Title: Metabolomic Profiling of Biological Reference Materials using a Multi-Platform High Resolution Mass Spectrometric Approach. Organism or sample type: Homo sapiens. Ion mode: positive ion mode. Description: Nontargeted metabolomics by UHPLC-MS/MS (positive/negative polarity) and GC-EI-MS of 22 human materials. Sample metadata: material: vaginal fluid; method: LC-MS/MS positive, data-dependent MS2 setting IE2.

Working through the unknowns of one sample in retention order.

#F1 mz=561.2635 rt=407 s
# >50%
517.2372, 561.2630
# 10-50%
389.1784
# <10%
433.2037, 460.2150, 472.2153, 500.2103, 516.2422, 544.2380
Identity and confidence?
Main product ions: 517.2372 C22H34N6NaO7+, 500.2103 C22H31N5NaO7+, 472.2153 C21H31N5NaO6+. Ion formula probably C24H38N6NaO8+.

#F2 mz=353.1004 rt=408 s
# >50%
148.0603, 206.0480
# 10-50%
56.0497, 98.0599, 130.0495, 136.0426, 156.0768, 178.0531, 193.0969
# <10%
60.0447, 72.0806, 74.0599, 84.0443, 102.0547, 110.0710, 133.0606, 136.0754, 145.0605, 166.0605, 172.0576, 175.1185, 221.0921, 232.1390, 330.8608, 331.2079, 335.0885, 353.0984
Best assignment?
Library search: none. Formula candidates: C12H21N2O8S+ (score 0.56, explains 85%). If right, neutral C12H20N2O8S, [M+H]+. Under C12H21N2O8S+: peaks explained: 206.0480 C7H12NO4S+, 178.0531 C6H12NO3S+, 148.0603 C5H10NO4+, 98.0599 C5H8NO+.

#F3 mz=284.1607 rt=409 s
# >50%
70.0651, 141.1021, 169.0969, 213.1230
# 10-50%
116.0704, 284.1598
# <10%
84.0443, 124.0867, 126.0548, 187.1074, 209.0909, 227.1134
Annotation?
Fragment formulas: 169.0969 C8H13N2O2+, 141.1021 C7H13N2O+, 70.0651 C4H8N+. Likely Ala-Pro-Pro, CC(N)C(=O)N1CCCC1C(=O)N1CCCC1C(=O)O or a close isomer (C13H21N3O4, [M+H]+).
Chance of each structure for C13H21N3O4 [M+H]+: Ala-Pro-Pro, CC(N)C(=O)N1CCCC1C(=O)N1CCCC1C(=O)O, p=0.77; other, p=0.23

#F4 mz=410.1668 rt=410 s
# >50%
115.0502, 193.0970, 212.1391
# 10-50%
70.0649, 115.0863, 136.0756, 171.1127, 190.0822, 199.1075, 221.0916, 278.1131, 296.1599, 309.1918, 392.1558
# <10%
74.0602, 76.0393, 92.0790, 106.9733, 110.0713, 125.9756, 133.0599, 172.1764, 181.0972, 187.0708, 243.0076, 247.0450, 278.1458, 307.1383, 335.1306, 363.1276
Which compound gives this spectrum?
Fragment formulas: 212.1391 C10H18N3O2+, 193.0970 C10H13N2O2+, 190.0822 C6H12N3O4+, 115.0502 C4H7N2O2+. Ion C17H24N5O7+, likely [M+H]+ of C17H23N5O7; structure open.
Chance of each structure for C17H23N5O7 [M+H]+: NCC(=O)NC(Cc1ccc(O)cc1)C(=O)NCC(=O)NCC(=O)NCC(=O)O (in silico), p=0.11; NCC(=O)NC(Cc1ccc(O)cc1)C(=O)NCC(=O)NC(CC(N)=O)C(=O)O (in silico), p=0.04; other, p=0.85

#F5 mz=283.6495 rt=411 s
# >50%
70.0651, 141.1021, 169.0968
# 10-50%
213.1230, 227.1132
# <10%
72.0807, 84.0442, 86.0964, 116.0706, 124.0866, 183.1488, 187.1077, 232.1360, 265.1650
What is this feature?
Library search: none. No confident formula. By mass alone: 72.0807 C4H10N+, 70.0651 C4H8N+. Commonly read as 70.0651 (proline immonium), though other structures fit.

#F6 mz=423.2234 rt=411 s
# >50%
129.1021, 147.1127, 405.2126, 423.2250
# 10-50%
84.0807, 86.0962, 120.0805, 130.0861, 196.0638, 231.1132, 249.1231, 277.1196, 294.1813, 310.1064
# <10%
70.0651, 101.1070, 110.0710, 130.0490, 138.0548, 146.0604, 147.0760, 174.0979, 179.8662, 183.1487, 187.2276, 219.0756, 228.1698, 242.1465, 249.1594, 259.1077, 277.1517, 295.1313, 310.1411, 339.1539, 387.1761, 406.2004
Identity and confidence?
Fragment formulas: 405.2126 C20H29N4O5+, 129.1021 C6H13N2O+. Tentatively glutamylphenylalanyllysine, NCCCCC(NC(=O)C(Cc1ccccc1)NC(=O)C(N)CCC(=O)O)C(=O)O or a related isomer (C20H30N4O6, [M+H]+). Likely class: Polypeptides.
Chance of each structure for C20H30N4O6 [M+H]+: glutamylphenylalanyllysine, NCCCCC(NC(=O)C(Cc1ccccc1)NC(=O)C(N)CCC(=O)O)C(=O)O, p=0.67; other, p=0.33

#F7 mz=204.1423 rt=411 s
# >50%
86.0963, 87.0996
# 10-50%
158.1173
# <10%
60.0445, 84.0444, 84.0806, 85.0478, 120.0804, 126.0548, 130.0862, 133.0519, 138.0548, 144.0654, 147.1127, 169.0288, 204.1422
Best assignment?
Main product ions: 86.0963 C5H12N+, 84.0444 C4H6NO+. Ion C10H22NOS+, likely [M+H]+ of C10H21NOS; structure open. Much of the strong signal is not assigned to this ion.

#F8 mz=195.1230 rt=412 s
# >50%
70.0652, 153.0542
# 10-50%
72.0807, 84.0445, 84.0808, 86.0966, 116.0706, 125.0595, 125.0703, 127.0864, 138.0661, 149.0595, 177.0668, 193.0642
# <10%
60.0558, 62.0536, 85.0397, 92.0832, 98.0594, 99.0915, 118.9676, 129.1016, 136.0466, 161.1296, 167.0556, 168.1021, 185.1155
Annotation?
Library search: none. No confident formula. By mass alone: 86.0966 C5H12N+, 84.0808 C5H10N+, 84.0445 C4H6NO+, 72.0807 C4H10N+, 70.0652 C4H8N+. Commonly read as 84.0808 (lysine or pipecolate immonium), 84.0445 (glutamate or glutamine fragment), 70.0652 (proline immonium), though other structures fit.

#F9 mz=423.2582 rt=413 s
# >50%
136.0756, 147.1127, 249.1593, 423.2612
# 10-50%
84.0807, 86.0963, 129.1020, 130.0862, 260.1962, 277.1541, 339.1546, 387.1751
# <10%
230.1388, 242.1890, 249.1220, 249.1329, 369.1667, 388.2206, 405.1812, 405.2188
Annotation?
Fragment formulas: 249.1593 C14H21N2O2+, 147.1127 C6H15N2O2+, 136.0756 C8H10NO+. Tentatively tyrosylisoleucyllysine, CCC(C)C(NC(=O)C(N)Cc1ccc(O)cc1)C(=O)NC(CCCCN)C(=O)O or a related isomer (C21H34N4O5, [M+H]+). Likely class: Polypeptides.

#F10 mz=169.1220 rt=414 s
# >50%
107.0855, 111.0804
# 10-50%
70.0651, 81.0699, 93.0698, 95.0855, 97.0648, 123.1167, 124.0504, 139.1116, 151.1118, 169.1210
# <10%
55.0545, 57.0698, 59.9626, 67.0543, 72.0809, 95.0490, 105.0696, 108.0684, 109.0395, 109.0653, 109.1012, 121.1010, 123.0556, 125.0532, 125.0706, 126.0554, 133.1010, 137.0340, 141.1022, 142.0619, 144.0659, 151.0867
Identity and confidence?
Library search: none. No confident formula. Mass differences fit H2O to 151.1118, CH2O to 139.1116, CH2O2 to 123.1167. By mass alone: 139.1116 C9H15O+, 123.1167 C9H15+, 111.0804 C7H11O+, 107.0855 C8H11+, 81.0699 C6H9+.

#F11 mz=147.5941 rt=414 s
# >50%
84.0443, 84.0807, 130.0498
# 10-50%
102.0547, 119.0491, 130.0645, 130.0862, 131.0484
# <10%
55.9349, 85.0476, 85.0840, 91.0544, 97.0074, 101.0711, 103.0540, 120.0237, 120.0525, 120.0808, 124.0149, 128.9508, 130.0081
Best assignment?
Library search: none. No confident formula.

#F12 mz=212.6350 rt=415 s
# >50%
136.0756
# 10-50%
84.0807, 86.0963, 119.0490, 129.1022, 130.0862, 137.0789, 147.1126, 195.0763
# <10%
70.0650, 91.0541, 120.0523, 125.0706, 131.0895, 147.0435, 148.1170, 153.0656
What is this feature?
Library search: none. No confident formula.

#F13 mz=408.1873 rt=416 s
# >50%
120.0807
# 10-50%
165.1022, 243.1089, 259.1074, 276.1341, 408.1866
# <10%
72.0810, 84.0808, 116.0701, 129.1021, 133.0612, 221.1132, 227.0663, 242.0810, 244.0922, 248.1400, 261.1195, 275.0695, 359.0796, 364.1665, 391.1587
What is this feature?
Peaks explained: 276.1341 C14H18N3O3+, 259.1074 C14H15N2O3+, 244.0922 C9H14N3O5+, 243.1089 C9H15N4O4+, 165.1022 C9H13N2O+, 120.0807 C8H10N+. Ion formula probably C18H26N5O6+.
Chance of each structure for C18H25N5O6 [M+H]+: Phe-Gln-Asn, NC(=O)CCC(NC(=O)C(N)Cc1ccccc1)C(=O)NC(CC(N)=O)C(=O)O, p=0.14; Gln-Phe-Asn, NC(=O)CCC(N)C(=O)NC(Cc1ccccc1)C(=O)NC(CC(N)=O)C(=O)O, p=0.04; NC(=O)CCC(NC(=O)C(N)Cc1ccccc1)C(=O)NC(CC(=O)O)C(N)=O (in silico), p=0.04; NC(=O)CCC(NC(=O)C(N)CC(=O)O)C(=O)NC(Cc1ccccc1)C(N)=O (in silico), p=0.03; other, p=0.75

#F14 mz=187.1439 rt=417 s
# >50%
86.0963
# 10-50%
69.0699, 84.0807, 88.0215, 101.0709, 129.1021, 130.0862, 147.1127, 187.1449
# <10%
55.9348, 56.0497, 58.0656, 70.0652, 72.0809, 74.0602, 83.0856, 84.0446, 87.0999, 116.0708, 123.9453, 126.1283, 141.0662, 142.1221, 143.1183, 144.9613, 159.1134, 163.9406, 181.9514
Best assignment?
The ion is C9H19N2O2+. This scan alone may not settle the call.

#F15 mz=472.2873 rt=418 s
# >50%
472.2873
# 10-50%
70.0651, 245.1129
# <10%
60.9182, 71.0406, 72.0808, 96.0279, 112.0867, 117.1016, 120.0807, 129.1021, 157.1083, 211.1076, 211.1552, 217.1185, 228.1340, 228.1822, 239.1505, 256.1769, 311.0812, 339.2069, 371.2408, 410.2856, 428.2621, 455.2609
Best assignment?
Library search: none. Formula candidates: C20H38N7O6+ (score 0.12, explains 97%). Mass differences fit NH3 to 455.2609. By mass alone: 157.1083 C6H13N4O+, 120.0807 C8H10N+, 112.0867 C5H10N3+, 72.0808 C4H10N+, 70.0651 C4H8N+. Commonly read as 70.0651 (proline immonium), though other structures fit.

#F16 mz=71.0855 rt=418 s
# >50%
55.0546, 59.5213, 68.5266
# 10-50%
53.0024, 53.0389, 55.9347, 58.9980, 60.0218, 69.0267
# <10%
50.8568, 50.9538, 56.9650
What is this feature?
Ion formula probably C5H11+. This ion alone may not settle the call.
